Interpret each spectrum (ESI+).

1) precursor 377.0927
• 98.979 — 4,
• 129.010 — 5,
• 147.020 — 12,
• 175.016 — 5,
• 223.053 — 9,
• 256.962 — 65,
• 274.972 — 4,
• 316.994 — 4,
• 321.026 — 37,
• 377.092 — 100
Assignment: Probably not a sample metabolite as such: iron adduct ion, FeC17H23NO5+. RT 133 s.

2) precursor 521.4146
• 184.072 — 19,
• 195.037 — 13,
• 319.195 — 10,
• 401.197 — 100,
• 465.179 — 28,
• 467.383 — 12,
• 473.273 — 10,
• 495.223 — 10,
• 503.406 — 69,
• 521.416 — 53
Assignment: Losses from the precursor: H2O to 503.406, 3 H2O to 467.383. Formula: undetermined. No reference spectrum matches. RT 121 s.

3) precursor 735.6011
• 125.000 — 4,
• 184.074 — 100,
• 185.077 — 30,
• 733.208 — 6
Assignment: Ranked ion formulas (unconfirmed): C40H84N2O7P+ (83% of fragment height). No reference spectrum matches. RT 402 s.

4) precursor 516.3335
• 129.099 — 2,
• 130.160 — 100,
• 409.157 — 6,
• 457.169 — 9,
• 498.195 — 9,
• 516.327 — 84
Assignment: Fragments with one fitting formula: 130.160 C8H20N+. Ranked ion formulas (unconfirmed): C30H46NO6+ (50% of fragment height). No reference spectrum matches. RT 32 s.

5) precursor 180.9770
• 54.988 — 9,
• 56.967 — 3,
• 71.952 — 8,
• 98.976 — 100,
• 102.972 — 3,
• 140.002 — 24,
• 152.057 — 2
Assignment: Likely inorganic or metal-containing ion. RT 184 s.

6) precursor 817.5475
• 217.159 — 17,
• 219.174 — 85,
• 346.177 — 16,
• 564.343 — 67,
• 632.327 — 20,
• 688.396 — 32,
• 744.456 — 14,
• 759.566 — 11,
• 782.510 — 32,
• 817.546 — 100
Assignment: C48H73N4O7+; most likely C48H69N3O7 as [M+NH4]+. No structure assigned. Class: Benzene and substituted derivatives. RT 325 s.
Possible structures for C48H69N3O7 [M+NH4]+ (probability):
- CC(C)(C)c1cc(Cn2c(=O)n(Cc3cc(C(C)(C)C)c(O)c(C(C)(C)C)c3)c(=O)n(C(O)c3cc(C(C)(C)C)c(O)c(C(C)(C)C)c3)c2=O)cc(C(C)(C)C)c1O (in silico): 12%
- CC(C)(C)c1cc(Cn2c(=O)n(Cc3cc(C(C)(C)C)c(O)c(C(C)(C)C)c3)c(=O)n(Cc3cc(C(C)(C)C)c(O)c(C(C)(C)CO)c3)c2=O)cc(C(C)(C)C)c1O (in silico): 4%
- something else: 84%
Annotated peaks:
- 817.546: precursor
- 782.510: C48H68N3O6+ loss of H2O + NH3
- 744.456: C44H62N3O7+ loss of C4H11N
- 688.396: C40H54N3O7+
- 564.343: C33H46N3O5+
- 346.177: C18H24N3O4+
- 217.159: C15H21O+

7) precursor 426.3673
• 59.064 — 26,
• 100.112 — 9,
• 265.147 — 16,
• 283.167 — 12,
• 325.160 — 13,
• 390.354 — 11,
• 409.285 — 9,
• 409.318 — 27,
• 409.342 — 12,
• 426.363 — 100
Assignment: Losses from the precursor: NH3 to 409.342. Fragments with one fitting formula: 100.112 C6H14N+. Formula: undetermined. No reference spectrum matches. RT 60 s.

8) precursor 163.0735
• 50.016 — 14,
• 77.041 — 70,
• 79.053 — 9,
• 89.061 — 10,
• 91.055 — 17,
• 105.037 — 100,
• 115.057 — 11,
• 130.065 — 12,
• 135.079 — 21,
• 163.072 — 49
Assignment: Losses from the precursor: CO to 135.079. Fragments with one fitting formula: 91.055 C7H7+, 89.061 C4H9O2+. Commonly read as 91.055 (benzyl or tropylium), though other structures fit. Formula: undetermined. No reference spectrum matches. RT 61 s.

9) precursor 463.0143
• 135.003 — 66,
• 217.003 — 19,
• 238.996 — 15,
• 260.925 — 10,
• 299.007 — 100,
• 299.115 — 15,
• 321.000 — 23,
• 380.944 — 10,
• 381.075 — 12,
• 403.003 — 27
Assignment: Ranked ion formulas (unconfirmed): C11H17N2O14P2+ (83% of fragment height). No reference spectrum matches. RT 24 s.

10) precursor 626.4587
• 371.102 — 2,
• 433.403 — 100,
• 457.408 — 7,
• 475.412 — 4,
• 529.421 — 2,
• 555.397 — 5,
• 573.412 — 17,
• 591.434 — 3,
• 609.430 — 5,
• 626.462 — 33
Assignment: C35H64NO8+; most likely C35H60O8 as [M+NH4]+. No structure assigned. RT 284 s.
Possible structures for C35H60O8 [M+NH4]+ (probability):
- CCCCCCCCCCCCCCCCCCCCCCCc1cc(O)cc(OC2OC(C(=O)O)C(O)C(O)C2O)c1 (in silico): 14%
- CCCCCCCCCCCCCCCCCCCCCc1cc(OC)c(C)c(OC2OC(C(=O)O)C(O)C(O)C2O)c1 (in silico): 3%
- something else: 83%
Annotated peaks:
- 626.462: precursor
- 457.408: C31H53O2+
- 433.403: C29H53O2+

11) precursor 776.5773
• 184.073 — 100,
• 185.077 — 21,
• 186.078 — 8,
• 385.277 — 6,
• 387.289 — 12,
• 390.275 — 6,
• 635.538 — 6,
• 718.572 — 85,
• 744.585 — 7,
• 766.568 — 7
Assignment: Tentatively the lipid PC 34:1;O (C42H82NO9P, [M+H]+). RT 429 s.
Annotated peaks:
- 718.572: C40H81NO7P+ loss of C2H2O2
- 635.538: C36H76O6P+
- 390.275: C20H41NO4P+
- 387.289: C25H39O3+
- 184.073: C5H15NO4P+

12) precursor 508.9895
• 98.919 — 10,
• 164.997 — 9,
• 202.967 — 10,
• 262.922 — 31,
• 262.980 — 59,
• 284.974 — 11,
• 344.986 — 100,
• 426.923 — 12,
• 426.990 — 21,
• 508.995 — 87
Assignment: Likely inorganic or metal-containing ion. This scan alone may not settle the call. RT 24 s.

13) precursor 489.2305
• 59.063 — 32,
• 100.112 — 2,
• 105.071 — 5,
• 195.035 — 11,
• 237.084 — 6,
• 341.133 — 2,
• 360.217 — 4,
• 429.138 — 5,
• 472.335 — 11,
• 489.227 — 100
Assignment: Fragments with one fitting formula: 105.071 C8H9+, 100.112 C6H14N+. Formula: undetermined. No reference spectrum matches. RT 89 s.

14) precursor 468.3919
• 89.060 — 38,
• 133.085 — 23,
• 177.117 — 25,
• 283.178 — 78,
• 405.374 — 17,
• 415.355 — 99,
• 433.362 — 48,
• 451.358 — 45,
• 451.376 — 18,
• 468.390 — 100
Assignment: Best ion formula, uncertain: C24H54NO7+. The call may need more than this one scan. RT 144 s.

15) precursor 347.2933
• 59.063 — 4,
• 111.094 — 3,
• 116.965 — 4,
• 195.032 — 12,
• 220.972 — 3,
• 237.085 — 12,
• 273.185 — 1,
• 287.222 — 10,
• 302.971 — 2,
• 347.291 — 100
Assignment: Best ion formula, uncertain: C21H40NaO2+. Another ion of the same compound would help confirm this. RT 250 s.

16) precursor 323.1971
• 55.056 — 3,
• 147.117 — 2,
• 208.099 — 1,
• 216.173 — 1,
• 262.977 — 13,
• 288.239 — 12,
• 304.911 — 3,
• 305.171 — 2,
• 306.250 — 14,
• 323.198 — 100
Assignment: Fragments with one fitting formula: 147.117 C11H15+, 55.056 C4H7+. Formula: undetermined. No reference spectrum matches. RT 94 s.

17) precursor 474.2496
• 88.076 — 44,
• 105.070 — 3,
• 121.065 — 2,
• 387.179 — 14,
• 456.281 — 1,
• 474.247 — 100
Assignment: Fragments with one fitting formula: 105.070 C8H9+, 88.076 C4H10NO+. Ranked ion formulas (unconfirmed): C26H36NO7+ (85% of fragment height). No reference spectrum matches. RT 31 s.

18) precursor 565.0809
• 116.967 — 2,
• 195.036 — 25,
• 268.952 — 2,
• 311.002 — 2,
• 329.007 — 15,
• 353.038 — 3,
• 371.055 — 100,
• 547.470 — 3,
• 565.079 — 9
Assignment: Ranked ion formulas (unconfirmed): C27H22N2O8PS+ (90% of fragment height). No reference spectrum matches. RT 435 s.

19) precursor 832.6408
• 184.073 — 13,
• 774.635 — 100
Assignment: Probably PS O-40:1, C46H90NO9P, as [M+H]+. RT 467 s.
Annotated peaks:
- 774.635: C44H89NO7P+ loss of C2H2O2
- 184.073: C5H15NO4P+

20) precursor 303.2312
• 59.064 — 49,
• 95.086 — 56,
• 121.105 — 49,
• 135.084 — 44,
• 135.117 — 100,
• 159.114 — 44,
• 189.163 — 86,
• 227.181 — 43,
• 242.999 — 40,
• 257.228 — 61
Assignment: Losses from the precursor: CH2O2 to 257.228. Ranked ion formulas (unconfirmed): C20H31O2+ (37% of fragment height). If C20H31O2+: main product ions: 257.228 C19H29+, 227.181 C17H23+, 189.163 C14H21+, 135.117 C10H15+, 95.086 C7H11+. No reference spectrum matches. RT 59 s.

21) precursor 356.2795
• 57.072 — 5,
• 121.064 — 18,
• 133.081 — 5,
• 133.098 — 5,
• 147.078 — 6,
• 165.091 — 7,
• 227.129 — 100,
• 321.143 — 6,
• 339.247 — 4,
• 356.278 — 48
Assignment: Tentatively CC(C)(C)CC(C)(C)c1ccc(OCCOCCOCCO)cc1 (C20H34O4, [M+NH4]+). This scan alone may not settle the call. RT 79 s.
Possible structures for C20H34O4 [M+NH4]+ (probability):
- CC(C)(C)CC(C)(C)c1ccc(OCCOCCOCCO)cc1: 69%
- something else: 31%
Annotated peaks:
- 356.278: precursor
- 227.129: C12H19O4+
- 165.091: C10H13O2+

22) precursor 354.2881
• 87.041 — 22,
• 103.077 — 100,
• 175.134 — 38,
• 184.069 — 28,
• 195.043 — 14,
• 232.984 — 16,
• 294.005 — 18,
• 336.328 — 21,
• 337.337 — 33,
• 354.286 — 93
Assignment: Formula: undetermined. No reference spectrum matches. RT 123 s.

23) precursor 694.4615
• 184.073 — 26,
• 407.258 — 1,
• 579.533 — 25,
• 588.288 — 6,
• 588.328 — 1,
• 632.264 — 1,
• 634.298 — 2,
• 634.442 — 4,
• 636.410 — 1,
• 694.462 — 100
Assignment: Best ion formula, uncertain: C35H69NO10P+. RT 130 s.

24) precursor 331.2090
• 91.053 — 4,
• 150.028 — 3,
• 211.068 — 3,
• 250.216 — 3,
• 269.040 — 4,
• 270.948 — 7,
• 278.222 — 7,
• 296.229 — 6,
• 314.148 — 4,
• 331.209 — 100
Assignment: Formula: undetermined. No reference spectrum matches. RT 29 s.

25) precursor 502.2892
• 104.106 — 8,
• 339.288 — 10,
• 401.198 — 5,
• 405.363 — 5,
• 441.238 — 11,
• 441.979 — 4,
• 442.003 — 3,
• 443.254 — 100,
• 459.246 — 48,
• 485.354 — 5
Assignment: Probably LPE 18:1, C23H46NO7P, as [M+Na]+. RT 117 s.
Annotated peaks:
- 459.246: C21H41NaO7P+ loss of C2H5N
- 441.238: C21H39NaO6P+ loss of C2H7NO

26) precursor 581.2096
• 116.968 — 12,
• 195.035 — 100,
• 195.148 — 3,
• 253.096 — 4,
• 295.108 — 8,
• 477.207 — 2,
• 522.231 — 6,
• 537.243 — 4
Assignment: Formula: undetermined. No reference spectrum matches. RT 32 s.

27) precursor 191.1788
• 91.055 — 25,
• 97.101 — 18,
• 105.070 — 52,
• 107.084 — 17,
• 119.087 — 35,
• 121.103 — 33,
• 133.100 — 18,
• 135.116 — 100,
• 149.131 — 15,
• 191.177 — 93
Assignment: Losses from the precursor: C4H8 to 135.116. Fragments with one fitting formula: 105.070 C8H9+, 97.101 C7H13+, 91.055 C7H7+. Commonly read as 91.055 (benzyl or tropylium), though other structures fit. Formula: undetermined. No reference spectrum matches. RT 51 s.

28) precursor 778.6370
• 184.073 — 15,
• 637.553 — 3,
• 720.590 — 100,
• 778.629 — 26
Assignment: Tentatively the lipid SM 37:1;O3 (C42H85N2O7P, [M+NH4]+). This scan alone may not settle the call. RT 429 s.
Annotated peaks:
- 720.590: C40H83NO7P+ loss of C2H6N2

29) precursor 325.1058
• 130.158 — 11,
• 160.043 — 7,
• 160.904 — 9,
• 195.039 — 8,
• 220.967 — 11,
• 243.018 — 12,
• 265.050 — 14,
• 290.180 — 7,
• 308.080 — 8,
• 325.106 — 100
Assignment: Losses from the precursor: NH3 to 308.080. Fragments with one fitting formula: 130.158 C8H20N+. Formula: undetermined. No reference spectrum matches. RT 29 s.

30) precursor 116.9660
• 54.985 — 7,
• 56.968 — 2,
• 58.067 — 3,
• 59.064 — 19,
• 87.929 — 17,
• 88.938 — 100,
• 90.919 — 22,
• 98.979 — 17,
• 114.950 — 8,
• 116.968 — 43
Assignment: Likely inorganic or metal-containing ion. RT 313 s.

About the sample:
Organism or sample type: Homo sapiens
Clinical group: healthy control
Method: positive mode QTOF
Material: fasted plasma
Title: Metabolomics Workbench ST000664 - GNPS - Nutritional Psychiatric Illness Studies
